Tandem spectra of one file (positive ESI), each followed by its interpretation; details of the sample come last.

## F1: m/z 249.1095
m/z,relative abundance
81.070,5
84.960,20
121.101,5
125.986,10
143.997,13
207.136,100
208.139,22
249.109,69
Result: Best ion formula, uncertain: C12H18NaO4+. This spectrum alone may not be enough to confirm it. Some main peaks are unassigned, so the spectrum may be mixed. It comes off at 261 s.

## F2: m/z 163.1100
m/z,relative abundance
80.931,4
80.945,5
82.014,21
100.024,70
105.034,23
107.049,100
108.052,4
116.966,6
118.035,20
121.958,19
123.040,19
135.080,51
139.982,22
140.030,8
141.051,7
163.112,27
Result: Small ions: 135.080 C9H11O+, 107.049 C7H7O+. It comes off at 263 s.

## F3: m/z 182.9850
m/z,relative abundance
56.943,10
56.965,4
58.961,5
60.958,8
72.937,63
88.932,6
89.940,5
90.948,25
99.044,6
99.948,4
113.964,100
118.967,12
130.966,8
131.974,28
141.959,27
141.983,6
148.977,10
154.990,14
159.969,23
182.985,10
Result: Reads as inorganic or metal-containing ion. (p = 0.80). It comes off at 263 s.

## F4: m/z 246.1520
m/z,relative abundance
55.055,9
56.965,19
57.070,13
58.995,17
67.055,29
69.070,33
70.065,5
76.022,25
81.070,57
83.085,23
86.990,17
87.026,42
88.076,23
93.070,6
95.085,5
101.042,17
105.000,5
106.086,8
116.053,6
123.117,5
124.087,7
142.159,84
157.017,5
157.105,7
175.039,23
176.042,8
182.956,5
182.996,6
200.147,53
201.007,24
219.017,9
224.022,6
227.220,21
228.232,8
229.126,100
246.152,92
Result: [M+H]+ of C12H23NO2S; best candidate, uncertain: 2-octyl-1,3-thiazolidine-4-carboxylic acid, CCCCCCCCC1NC(C(=O)O)CS1. Class: Carboxylic acids and derivatives. (p = 0.68). It comes off at 263 s.
Annotated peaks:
- 55.055: C4H7+
- 57.070: C4H9+
- 58.995: C2H3S+
- 67.055: C5H7+
- 69.070: C5H9+
- 70.065: C4H8N+
- 76.022: C2H6NS+
- 81.070: C6H9+
- 83.085: C6H11+
- 86.990: C3H3OS+
- 87.026: C4H7S+
- 88.076: C4H10NO+
- 93.070: C7H9+
- 95.085: C7H11+
- 101.042: C5H9S+
- 105.000: C3H5O2S+
- 106.086: C4H12NO2+
- 116.053: C5H10NS+
- 123.117: C9H15+
- 142.159: C9H20N+
- 157.105: C9H17S+
- 200.147: C11H22NS+
- 229.126: C12H21O2S+
- 246.152: precursor
Ranked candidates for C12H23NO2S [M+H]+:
- 2-octyl-1,3-thiazolidine-4-carboxylic acid, CCCCCCCCC1NC(C(=O)O)CS1 (68%)
- none of these (32%)

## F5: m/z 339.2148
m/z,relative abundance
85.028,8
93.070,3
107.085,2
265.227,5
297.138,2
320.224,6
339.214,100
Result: Small ions: 107.085 C8H11+, 93.070 C7H9+, 85.028 C4H5O2+. It comes off at 264 s.

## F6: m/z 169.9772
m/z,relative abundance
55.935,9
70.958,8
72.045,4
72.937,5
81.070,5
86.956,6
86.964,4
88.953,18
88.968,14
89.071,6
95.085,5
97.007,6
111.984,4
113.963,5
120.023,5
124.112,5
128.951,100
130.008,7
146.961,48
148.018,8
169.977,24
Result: Reads as inorganic or metal-containing ion. (p = 0.80). It comes off at 264 s.

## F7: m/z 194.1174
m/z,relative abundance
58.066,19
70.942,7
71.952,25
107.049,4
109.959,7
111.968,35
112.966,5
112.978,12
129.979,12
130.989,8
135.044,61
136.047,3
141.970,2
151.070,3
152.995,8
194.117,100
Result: Likely formula C11H16NO2 ([M]+, ion C11H16NO2+). It comes off at 265 s.

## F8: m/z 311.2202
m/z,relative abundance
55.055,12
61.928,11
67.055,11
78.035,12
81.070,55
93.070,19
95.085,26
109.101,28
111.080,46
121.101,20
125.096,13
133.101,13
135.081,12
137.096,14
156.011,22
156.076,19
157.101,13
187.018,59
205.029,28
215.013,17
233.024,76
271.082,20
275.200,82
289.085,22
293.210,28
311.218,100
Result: Best ion formula, uncertain: C18H31O4+. This scan alone may not settle the call. (p = 0.83). It comes off at 265 s.
Annotated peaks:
- 55.055: C4H7+
- 67.055: C5H7+
- 81.070: C6H9+
- 93.070: C7H9+
- 95.085: C7H11+
- 109.101: C8H13+
- 111.080: C7H11O+
- 121.101: C9H13+
- 125.096: C8H13O+
- 133.101: C10H13+
- 135.081: C9H11O+
- 137.096: C9H13O+
- 157.101: C12H13+
- 275.200: C18H27O2+
- 311.218: precursor

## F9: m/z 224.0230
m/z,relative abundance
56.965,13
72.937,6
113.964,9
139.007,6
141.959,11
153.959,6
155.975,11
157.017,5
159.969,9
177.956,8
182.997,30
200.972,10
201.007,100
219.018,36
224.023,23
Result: Reads as inorganic or metal-containing ion. This scan alone may not settle the call. (p = 0.78). It comes off at 266 s.

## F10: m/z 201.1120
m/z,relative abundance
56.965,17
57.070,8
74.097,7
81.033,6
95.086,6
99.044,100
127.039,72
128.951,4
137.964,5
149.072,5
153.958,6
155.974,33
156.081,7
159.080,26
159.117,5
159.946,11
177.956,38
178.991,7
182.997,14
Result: Likely formula C10H16O4 ([M+H]+, ion C10H17O4+). (p = 0.79). It comes off at 266 s.
Annotated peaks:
- 57.070: C4H9+
- 81.033: C5H5O+
- 95.086: C7H11+
- 99.044: C5H7O2+
- 127.039: C6H7O3+

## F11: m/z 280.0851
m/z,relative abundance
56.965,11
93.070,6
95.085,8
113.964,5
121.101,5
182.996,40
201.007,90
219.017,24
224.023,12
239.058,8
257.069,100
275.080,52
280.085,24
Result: Reads as metal adduct ion. (p = 0.61). It comes off at 266 s.

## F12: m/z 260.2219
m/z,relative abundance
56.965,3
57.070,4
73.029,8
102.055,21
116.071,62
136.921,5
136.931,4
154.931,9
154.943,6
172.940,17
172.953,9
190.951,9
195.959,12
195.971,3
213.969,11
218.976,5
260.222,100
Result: Likely CCCCCCCCCCNC(C(=O)O)C(C)O or a close isomer (C14H29NO3, [M+H]+). (p = 0.71). It comes off at 267 s.
Annotated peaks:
- 57.070: C4H9+
- 73.029: C3H5O2+
- 102.055: C4H8NO2+
- 116.071: C5H10NO2+
- 260.222: precursor
Ranked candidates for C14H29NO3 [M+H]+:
- CCCCCCCCCCNC(C(=O)O)C(C)O (71%)
- none of these (29%)

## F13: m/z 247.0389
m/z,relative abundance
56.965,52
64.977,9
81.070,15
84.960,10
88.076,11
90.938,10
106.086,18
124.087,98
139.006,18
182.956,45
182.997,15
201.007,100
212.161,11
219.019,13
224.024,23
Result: Small ions: 88.076 C4H10NO+, 81.070 C6H9+. It comes off at 267 s.

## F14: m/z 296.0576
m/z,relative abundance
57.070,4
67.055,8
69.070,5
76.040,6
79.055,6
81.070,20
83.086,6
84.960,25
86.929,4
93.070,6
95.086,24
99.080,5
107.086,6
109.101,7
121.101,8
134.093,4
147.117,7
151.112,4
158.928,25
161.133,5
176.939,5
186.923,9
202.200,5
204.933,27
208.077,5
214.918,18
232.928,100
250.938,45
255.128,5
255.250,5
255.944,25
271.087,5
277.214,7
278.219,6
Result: Reads as inorganic or metal-containing ion. (p = 0.80). It comes off at 267 s.

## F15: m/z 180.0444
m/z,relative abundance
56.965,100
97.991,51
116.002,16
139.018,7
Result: Likely calcium adduct ion: CaC6H10N3O+. (p = 0.94). It comes off at 268 s.

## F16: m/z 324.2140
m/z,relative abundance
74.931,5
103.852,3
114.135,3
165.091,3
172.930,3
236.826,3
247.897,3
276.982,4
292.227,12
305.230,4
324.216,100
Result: Best ion formula, uncertain: C16H31NNaO4+. This ion alone may not settle the call. It comes off at 268 s.

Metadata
Sample origin: Mus musculus
Instrument: Q Exactive
Preparation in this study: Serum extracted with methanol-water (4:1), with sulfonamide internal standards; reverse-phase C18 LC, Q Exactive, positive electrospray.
Sample metadata: strain: C57BL/6N; material: serum; treatment: sleep deprivation; method: C18 reverse phase, positive mode, Q Exactive; extract: methanol-water (4:1)
Dataset: ONR Primary - plasma
Tags: sleep, GNPS, plasma, metabolomics
MassIVE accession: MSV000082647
